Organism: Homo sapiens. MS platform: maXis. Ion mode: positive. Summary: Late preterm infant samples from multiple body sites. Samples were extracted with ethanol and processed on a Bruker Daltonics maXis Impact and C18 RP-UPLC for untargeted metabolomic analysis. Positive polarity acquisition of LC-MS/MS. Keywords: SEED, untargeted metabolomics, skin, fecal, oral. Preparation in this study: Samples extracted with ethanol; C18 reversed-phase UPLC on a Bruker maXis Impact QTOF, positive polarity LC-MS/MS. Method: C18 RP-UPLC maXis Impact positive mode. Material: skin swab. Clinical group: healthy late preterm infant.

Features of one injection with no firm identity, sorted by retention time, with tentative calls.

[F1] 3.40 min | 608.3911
87.046 41 / 89.061 392 C4H9O2+ from *CCOCCO / 133.087 935 C6H13O3+ from *CCOCCOCCO / 134.089 49 / 177.114 378 C8H17O4+ from *CCOCCOCCOCCO / 221.140 75 C10H21O5+ from *CCOCCOCCOCCOCCO / 267.159 999 C15H23O4+ / 268.163 123 / 291.124 48 C16H19O5+ / 337.108 47 / 365.141 125 / 591.363 265 C26H55O14+ / 592.367 73 / 608.393 80 C26H58NO14+ precursor
Best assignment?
Likely HO-PEG13-OH, OCCOCCOCCOCCOCCOCCOCCOCCOCCOCCOCCOCCOCCO (C26H54O14, [M+NH4]+). Class: Organooxygen compounds.
Candidates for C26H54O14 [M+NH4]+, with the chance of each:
HO-PEG13-OH, OCCOCCOCCOCCOCCOCCOCCOCCOCCOCCOCCOCCOCCO (72%)
other (28%)

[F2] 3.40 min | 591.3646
87.046 54 / 89.061 538 C4H9O2+ from *CCOCCO / 107.073 51 / 133.087 999 C6H13O3+ from *CCOCCOCCO / 134.092 58 / 175.098 58 C8H15O4+ / 177.113 309 C8H17O4+ from *CCOCCOCCOCCO / 267.160 156 C15H23O4+ / 275.091 99 C15H15O5+ / 301.132 61 C14H21O7+ / 337.108 141 / 346.121 47 / 349.167 43 / 365.138 56
Identity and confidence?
Likely HO-PEG13-OH, OCCOCCOCCOCCOCCOCCOCCOCCOCCOCCOCCOCCOCCO (C26H54O14, [M+H]+). Class: Organooxygen compounds. This scan alone may not settle the call.
Candidates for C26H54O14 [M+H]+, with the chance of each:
HO-PEG13-OH, OCCOCCOCCOCCOCCOCCOCCOCCOCCOCCOCCOCCOCCO (71%)
other (29%)

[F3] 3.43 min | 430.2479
84.082 28 / 99.045 36 / 102.092 37 / 115.040 80 C5H7O3+ from *C(=O)CCC(=O)OC / 123.118 172 C9H15+ / 159.066 279 C7H11O4+ from *CCOC(=O)CCC(=O)OC / 176.094 59 / 216.124 999 C10H18NO4+ / 217.128 146 / 242.140 58 C12H20NO4+ / 245.066 25 / 247.082 26 / 319.112 29 / 430.249 128 C21H36NO8+ precursor
What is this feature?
Likely COC(=O)CCC(=O)OCCN1C(C)(C)CC(OC(=O)CCC(=O)OC)CC1(C)C (C21H35NO8, [M+H]+). Class: Carboxylic acids and derivatives.
Candidates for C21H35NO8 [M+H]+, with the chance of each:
COC(=O)CCC(=O)OCCN1C(C)(C)CC(OC(=O)CCC(=O)OC)CC1(C)C (78%)
other (22%)

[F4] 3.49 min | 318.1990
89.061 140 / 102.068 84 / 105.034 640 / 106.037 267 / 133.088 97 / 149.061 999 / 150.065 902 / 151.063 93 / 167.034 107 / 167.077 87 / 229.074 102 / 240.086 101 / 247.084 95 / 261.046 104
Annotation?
Small ions: 89.061 C4H9O2+. No formula scored well. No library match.

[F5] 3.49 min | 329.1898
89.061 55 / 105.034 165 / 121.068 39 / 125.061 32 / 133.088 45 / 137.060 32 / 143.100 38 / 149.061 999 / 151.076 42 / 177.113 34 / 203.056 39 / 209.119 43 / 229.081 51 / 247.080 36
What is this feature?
Small ions: 89.061 C4H9O2+. Tentative formulas, best first: C16H29N2O3S+ (score 0.15, explains 69%). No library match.

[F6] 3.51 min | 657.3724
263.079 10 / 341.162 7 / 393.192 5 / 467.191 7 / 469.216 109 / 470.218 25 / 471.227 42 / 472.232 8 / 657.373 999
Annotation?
Best ion formula, uncertain: C28H58NaO15+. This ion alone may not settle the call.

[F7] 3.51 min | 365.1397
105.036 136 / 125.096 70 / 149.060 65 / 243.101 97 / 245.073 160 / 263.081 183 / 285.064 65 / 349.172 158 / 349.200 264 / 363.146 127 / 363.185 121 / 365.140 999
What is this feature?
Best ion formula, uncertain: C20H22NaO5+. This scan alone may not settle the call.

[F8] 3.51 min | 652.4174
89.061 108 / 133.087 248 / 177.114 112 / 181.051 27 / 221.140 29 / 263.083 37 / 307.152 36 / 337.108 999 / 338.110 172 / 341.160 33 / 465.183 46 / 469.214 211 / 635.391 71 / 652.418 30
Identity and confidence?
Best ion formula, uncertain: C28H62NO15+. This scan alone may not settle the call.

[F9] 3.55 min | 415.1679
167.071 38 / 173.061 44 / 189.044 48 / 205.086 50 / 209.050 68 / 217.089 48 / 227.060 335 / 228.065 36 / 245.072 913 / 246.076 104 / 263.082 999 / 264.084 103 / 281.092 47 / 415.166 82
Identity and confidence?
Best ion formula, uncertain: C30H23O2+. Possibly formed in the source. Much of the strong signal is not assigned to this ion.

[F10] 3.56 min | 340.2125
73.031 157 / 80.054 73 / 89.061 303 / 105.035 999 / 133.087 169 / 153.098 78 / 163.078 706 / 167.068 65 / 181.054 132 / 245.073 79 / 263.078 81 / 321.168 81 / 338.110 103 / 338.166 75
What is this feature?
Small ions: 89.061 C4H9O2+. Possible markers: 89.061 (polyethylene glycol unit). No formula scored well. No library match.

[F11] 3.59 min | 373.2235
95.087 146 C7H11+ / 107.086 122 C8H11+ / 109.102 736 C8H13+ / 119.086 138 C9H11+ / 123.081 124 C8H11O+ / 133.101 197 C10H13+ / 135.118 999 C10H15+ / 137.097 270 C9H13O+ / 151.113 157 C10H15O+ / 151.149 401 C11H19+ / 153.129 118 C10H17O+ / 175.150 455 C13H19+ / 193.160 679 C13H21O+ / 211.171 611 C13H23O2+
Which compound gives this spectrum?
Ion C19H33O7+, likely [M+H]+ of C19H32O7; structure open. Class: Fatty Acyls.
Candidates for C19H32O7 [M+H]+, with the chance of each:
CC1=CC(=O)CC(C)(C)C1CCC(C)OC1OC(CO)C(O)C(O)C1O (12%)
other (88%)

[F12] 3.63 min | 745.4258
89.060 7 C4H9O2+ / 107.051 6 C7H7O+ / 133.087 11 C6H13O3+ / 429.159 13 C14H30NaO13+ / 431.169 5 / 501.214 73 C18H38NaO14+ / 502.216 20 / 745.427 999 C32H66NaO17+ precursor
Best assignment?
Tentatively HO-PEG16-OH, OCCOCCOCCOCCOCCOCCOCCOCCOCCOCCOCCOCCOCCOCCOCCOCCO (C32H66O17, [M+Na]+). Class: Organooxygen compounds. This ion alone may not settle the call.

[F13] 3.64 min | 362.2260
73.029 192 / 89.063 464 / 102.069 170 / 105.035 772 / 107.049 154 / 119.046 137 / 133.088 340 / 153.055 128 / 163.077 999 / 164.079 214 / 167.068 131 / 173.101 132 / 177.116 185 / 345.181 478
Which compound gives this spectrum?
Small ions: 73.029 C3H5O2+. No formula scored well. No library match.

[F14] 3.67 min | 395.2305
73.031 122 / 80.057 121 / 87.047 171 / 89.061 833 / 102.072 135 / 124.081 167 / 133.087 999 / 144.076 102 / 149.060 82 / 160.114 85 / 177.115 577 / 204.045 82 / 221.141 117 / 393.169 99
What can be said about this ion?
Reads as magnesium adduct ion (MgC18H33N3O5+).

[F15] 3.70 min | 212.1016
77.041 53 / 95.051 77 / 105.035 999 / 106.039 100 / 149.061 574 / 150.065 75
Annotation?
Tentatively 2-(2-Hydroxyethoxy)ethyl benzoate, O=C(OCCOCCO)c1ccccc1 (C11H14O4, [M+H]+). The selected precursor is its M+1 isotope peak.

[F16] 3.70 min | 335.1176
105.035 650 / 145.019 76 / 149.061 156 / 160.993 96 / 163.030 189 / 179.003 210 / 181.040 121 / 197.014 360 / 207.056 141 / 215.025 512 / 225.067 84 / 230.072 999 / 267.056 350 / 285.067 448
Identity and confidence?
Likely metal adduct ion.

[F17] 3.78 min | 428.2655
58.046 114 / 73.031 210 / 80.057 142 / 87.044 90 C4H7O2+ / 89.062 999 C4H9O2+ / 102.069 380 / 105.034 236 C7H5O+ / 124.082 143 / 133.087 843 C6H13O3+ / 177.112 210 C8H17O4+ / 233.076 306 / 273.074 83 / 425.225 166 / 425.728 132
Best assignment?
Best ion formula, uncertain: C22H38NO7+. This spectrum alone may not be enough to confirm it.

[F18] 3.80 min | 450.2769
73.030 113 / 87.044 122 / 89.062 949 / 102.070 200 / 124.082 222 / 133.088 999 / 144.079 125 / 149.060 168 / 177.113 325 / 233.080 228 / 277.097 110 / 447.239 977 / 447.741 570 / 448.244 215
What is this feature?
Small ions: 87.044 C4H7O2+, 73.030 C3H5O2+. No formula scored well. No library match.

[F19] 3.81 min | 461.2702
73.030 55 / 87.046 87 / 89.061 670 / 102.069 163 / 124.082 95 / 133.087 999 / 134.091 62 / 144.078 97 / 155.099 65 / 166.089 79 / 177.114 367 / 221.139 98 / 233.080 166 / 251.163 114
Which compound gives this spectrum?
Small ions: 89.061 C4H9O2+, 87.046 C4H7O2+, 73.030 C3H5O2+. Possible markers: 89.061 (polyethylene glycol unit). No formula scored well. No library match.

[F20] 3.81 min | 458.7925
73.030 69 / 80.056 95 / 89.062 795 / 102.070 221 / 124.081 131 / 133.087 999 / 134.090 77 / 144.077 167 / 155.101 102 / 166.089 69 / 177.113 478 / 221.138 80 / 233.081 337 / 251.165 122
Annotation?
Small ions: 89.062 C4H9O2+, 73.030 C3H5O2+. Possible markers: 89.062 (polyethylene glycol unit). No formula scored well. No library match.

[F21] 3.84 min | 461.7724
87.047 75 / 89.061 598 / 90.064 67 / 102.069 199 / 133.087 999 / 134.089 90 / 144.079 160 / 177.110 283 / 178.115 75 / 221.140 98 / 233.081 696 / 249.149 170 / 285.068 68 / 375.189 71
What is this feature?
Small ions: 89.061 C4H9O2+. Possible markers: 89.061 (polyethylene glycol unit). No formula scored well. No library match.

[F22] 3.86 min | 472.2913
73.030 188 C3H5O2+ / 80.056 150 / 89.062 817 C4H9O2+ / 102.069 317 / 124.081 178 / 133.086 999 C6H13O3+ / 134.092 104 / 146.095 118 / 177.114 338 C8H17O4+ / 233.079 180 C13H13O4+ / 261.110 104 / 469.252 613 / 469.754 375 / 470.259 141
Which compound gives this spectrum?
Best ion formula, uncertain: C24H42NO8+. This scan alone may not settle the call.

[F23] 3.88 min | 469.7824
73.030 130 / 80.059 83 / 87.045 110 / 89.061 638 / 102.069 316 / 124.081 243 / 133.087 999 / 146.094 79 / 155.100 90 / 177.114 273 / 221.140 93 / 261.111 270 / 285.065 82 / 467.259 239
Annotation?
Small ions: 89.061 C4H9O2+, 87.045 C4H7O2+, 73.030 C3H5O2+. Possible markers: 89.061 (polyethylene glycol unit). No formula scored well. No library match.

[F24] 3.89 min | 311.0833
92.051 208 / 105.035 58 C7H5O+ / 108.046 385 C6H6NO+ / 127.052 52 C5H7N2O2+ / 149.062 97 / 154.062 110 C6H8N3O2+ from *Nc1cc(OC)nc(OC)n1 / 155.069 69 / 156.013 366 C6H6NO2S+ from *S(=O)(=O)c1ccc(N)cc1 / 156.078 999 C6H10N3O2+ from *Nc1cc(OC)nc(OC)n1 / 157.079 50 / 173.060 69 / 218.025 81 / 245.105 104 C12H13N4O2+ / 311.083 182 C12H15N4O4S+ precursor
Annotation?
Likely Sulfadimethoxine, COc1cc(NS(=O)(=O)c2ccc(N)cc2)nc(OC)n1 (C12H14N4O4S, [M+H]+). Class: Benzene and substituted derivatives.
Candidates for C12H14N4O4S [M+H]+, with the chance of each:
Sulfadimethoxine, COc1cc(NS(=O)(=O)c2ccc(N)cc2)nc(OC)n1 (78%)
sulphamoprine, COc1cc(OC)nc(NS(=O)(=O)c2ccc(N)cc2)n1 (9%)
Sulfadoxine, COc1ncnc(NS(=O)(=O)c2ccc(N)cc2)c1OC (5%)
other (8%)

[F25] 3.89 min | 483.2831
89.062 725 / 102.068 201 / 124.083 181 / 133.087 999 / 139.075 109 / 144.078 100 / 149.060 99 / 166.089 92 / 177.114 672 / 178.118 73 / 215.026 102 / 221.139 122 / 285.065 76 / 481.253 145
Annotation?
Small ions: 89.062 C4H9O2+. Possible markers: 89.062 (polyethylene glycol unit). No formula scored well. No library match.

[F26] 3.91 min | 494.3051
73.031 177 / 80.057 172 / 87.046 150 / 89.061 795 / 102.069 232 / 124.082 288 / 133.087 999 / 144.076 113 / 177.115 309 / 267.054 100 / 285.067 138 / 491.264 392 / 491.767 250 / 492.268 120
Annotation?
Small ions: 89.061 C4H9O2+, 87.046 C4H7O2+. Possible markers: 89.061 (polyethylene glycol unit). No formula scored well. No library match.

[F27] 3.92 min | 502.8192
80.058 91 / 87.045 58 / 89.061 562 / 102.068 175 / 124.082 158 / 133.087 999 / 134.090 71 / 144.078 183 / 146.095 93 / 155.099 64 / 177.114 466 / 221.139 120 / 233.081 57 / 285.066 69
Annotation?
Small ions: 89.061 C4H9O2+, 87.045 C4H7O2+. Possible markers: 89.061 (polyethylene glycol unit). No formula scored well. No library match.

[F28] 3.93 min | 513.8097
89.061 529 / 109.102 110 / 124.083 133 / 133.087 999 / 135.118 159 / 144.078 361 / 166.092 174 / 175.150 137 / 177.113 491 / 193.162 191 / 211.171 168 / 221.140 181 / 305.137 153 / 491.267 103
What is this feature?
Small ions: 135.118 C10H15+, 89.061 C4H9O2+. Possible markers: 89.061 (polyethylene glycol unit). No formula scored well. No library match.

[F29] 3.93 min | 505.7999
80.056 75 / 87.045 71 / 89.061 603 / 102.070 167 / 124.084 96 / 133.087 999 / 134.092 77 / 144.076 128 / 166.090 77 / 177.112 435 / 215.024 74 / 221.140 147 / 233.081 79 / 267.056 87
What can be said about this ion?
Small ions: 89.061 C4H9O2+, 87.045 C4H7O2+. Possible markers: 89.061 (polyethylene glycol unit). No formula scored well. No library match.
